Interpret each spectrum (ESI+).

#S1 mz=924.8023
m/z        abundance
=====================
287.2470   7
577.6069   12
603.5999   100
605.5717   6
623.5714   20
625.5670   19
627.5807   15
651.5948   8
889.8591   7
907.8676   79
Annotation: Ion formula probably C59H106NO6+. Observed at 1662 s.

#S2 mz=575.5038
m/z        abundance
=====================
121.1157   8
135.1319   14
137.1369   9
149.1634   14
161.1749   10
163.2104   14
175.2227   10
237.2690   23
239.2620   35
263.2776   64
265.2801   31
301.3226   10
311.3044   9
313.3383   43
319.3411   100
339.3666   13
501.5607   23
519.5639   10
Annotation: The ion is C37H67O4+. This scan alone may not settle the call. Observed at 1662 s.

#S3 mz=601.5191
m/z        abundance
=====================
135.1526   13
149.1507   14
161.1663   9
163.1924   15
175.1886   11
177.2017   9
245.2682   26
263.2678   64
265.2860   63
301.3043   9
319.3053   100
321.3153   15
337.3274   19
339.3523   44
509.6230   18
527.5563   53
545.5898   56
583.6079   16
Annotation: Ion formula probably C39H69O4+. Much of the strong signal is not assigned to this ion. Observed at 1664 s.

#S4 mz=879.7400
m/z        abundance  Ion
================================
575.5587   7          C42H71+
577.5560   9
578.5603   5
579.5519   5          C41H71O+
580.5654   4
597.5567   75         C39H74NaO2+
598.4680   5
599.5601   72         C37H75O5+
600.5051   4
601.5585   8          C40H73O3+
603.6096   4          C41H79O2+
604.5834   5
605.5718   4
623.5498   100
624.6072   5
861.8448   6
Annotation: The ion is C55H100NaO6+. Likely class: Glycerolipids. This scan alone may not settle the call. Estimated probability 0.97. Observed at 1665 s.

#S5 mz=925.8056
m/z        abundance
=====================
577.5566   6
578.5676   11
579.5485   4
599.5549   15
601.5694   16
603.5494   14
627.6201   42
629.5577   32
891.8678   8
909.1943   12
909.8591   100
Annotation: Ion formula probably C59H106NO6+. What was isolated is the M+1 isotope of that ion. Observed at 1668 s.

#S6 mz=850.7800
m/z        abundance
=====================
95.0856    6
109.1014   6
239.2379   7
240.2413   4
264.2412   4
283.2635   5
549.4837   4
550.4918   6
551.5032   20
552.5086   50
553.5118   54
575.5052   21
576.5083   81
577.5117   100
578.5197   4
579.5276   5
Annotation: The ion is C53H102NO6+. What was isolated is the M+2 isotope of that ion. Observed at 1670 s.

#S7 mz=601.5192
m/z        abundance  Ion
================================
93.0699    15         C7H9+
95.0855    53         C7H11+
97.1012    17         C7H13+
107.0857   14         C8H11+
109.1014   41         C8H13+
111.1170   9          C8H15+
121.1015   31         C9H13+
123.1171   22         C9H15+
133.1016   10         C10H13+
135.1172   30         C10H15+
137.1330   11         C10H17+
149.1330   15         C11H17+
163.1487   10         C12H19+
247.2426   9          C18H31+
263.2378   21         C18H31O+
265.2534   15         C18H33O+
545.4946   9          C36H65O3+ (loss of C3H4O)
601.5206   100        C39H69O4+ (precursor)
Annotation: Ion formula probably C39H69O4+. Estimated probability 0.85. Observed at 1672 s.

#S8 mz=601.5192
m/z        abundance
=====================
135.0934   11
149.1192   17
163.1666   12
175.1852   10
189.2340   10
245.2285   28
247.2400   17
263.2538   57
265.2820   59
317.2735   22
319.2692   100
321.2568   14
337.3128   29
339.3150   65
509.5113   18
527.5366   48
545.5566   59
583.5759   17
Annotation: Ion formula probably C39H69O4+. Much of the strong signal is not assigned to this ion. Observed at 1673 s.

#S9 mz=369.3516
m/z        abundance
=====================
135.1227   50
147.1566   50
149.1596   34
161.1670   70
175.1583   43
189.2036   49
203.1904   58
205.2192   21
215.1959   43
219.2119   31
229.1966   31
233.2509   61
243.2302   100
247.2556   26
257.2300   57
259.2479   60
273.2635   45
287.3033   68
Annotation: The ion is C27H45+. This scan alone may not settle the call. Much of the strong signal is not assigned to this ion. Observed at 1674 s.

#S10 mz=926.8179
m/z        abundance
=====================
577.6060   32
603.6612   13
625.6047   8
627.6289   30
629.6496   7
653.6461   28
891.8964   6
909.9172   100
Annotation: The ion is C59H108NO6+. This scan alone may not settle the call. Observed at 1676 s.

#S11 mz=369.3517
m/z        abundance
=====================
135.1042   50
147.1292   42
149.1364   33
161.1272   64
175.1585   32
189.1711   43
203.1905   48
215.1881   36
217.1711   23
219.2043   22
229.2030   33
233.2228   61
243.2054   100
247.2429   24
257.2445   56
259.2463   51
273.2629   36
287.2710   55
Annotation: Ion formula probably C27H45+. This scan alone may not settle the call. Much of the strong signal is not assigned to this ion. Observed at 1682 s.

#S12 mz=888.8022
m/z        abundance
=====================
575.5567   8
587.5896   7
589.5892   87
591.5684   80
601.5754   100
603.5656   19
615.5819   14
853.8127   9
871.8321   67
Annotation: Ion formula probably C56H106NO6+. Observed at 1683 s.

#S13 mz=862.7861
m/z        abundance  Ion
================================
561.5894   15
563.5789   100        C38H75O2+
565.5822   93
575.5930   62
577.5792   41
589.5862   88
591.6134   9
603.6089   45         C41H79O2+
605.7363   6
845.8309   23
Annotation: The ion is C54H104NO6+. Likely class: Glycerolipids. This scan alone may not settle the call. Estimated probability 0.98. Observed at 1683 s.

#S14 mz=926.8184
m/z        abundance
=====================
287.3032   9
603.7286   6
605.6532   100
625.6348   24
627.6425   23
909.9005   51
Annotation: Ion formula probably C59H108NO6+. Observed at 1685 s.

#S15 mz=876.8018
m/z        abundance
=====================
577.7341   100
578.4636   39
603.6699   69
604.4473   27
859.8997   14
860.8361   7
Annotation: Ion formula probably C55H106NO6+. Observed at 1685 s.

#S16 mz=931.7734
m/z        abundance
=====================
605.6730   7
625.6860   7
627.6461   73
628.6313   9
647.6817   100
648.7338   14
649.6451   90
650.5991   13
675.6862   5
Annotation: The ion is C59H104NaO6+. This scan alone may not settle the call. Observed at 1685 s.

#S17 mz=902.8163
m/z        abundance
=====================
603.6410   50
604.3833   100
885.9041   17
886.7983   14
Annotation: The ion is C57H108NO6+. Much of the strong signal is not assigned to this ion. Observed at 1686 s.

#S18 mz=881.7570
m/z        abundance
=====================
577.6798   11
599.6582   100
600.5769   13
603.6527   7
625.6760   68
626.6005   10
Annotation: Ion formula probably C55H102NaO6+. This ion alone may not settle the call. Observed at 1687 s.

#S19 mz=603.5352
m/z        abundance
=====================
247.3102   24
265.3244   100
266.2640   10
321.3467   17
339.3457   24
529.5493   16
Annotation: The ion is C39H71O4+. This scan alone may not settle the call. Much of the strong signal is not assigned to this ion. Observed at 1688 s.

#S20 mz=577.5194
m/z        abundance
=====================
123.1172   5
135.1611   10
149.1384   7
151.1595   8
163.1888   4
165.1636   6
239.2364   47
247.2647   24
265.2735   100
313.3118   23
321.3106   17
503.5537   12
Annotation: The ion is C37H69O4+. This scan alone may not settle the call. Observed at 1689 s.

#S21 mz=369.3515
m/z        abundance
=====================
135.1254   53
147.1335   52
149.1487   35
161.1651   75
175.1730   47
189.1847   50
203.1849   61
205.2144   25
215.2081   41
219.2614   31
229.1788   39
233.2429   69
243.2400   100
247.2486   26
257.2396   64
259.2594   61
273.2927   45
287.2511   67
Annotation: The ion is C27H45+. This scan alone may not settle the call. Much of the strong signal is not assigned to this ion. Observed at 1691 s.

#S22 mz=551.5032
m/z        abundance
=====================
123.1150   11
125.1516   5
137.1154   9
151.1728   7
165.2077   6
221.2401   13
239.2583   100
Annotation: The ion is C35H67O4+. This scan alone may not settle the call. Observed at 1691 s.

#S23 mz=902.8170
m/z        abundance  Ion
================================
601.6559   41
603.6104   100        C41H79O2+
605.5676   27
885.8894   30
Annotation: Ion formula probably C57H108NO6+. This scan alone may not settle the call. Estimated probability 0.82. Observed at 1695 s.

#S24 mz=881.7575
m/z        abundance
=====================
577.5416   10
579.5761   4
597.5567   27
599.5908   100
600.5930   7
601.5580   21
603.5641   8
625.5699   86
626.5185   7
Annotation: The ion is C55H102NaO6+. This scan alone may not settle the call. Observed at 1698 s.

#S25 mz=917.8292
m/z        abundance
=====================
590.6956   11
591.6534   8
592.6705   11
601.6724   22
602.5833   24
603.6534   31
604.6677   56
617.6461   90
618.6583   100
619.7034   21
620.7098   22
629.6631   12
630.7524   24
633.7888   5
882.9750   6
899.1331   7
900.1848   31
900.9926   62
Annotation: Ion formula probably C57H109N2O6+. This ion alone may not settle the call. Observed at 1700 s.

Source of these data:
Source: Homo sapiens
Mass spectrometer: LTQ Velos ETD
Method: LC-MS/MS lipidomics, positive mode
Material: blood plasma
Dataset: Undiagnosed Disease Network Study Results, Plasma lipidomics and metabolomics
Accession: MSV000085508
